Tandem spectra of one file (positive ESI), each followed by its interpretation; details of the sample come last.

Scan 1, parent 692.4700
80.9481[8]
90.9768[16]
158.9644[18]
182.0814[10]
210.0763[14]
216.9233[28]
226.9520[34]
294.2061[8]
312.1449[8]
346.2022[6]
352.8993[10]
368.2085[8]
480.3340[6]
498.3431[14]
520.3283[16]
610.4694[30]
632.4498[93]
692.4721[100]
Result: Ion C37H67NNaO9+, likely [M+Na]+ of C37H67NO9; structure open. This scan alone may not settle the call. Observed at 12.4 min.

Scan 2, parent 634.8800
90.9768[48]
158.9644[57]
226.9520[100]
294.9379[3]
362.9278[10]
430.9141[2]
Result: Reads as inorganic or metal-containing ion. Observed at 12.4 min.

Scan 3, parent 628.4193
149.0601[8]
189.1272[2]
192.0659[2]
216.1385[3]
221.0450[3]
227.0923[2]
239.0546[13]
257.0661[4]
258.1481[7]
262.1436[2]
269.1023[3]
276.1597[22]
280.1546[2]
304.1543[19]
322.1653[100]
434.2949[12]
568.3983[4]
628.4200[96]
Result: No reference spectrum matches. Formula candidates: C35H59NNaO7+ 0.12. Observed at 12.4 min.

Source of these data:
Organism: Pseudo-nitzschia delicatissima
Instrument: Q-Exactive
Material: culture dissolved organic matter
Extract: unfiltered
Project: Pseudonitzschia Metabolomes
Keywords: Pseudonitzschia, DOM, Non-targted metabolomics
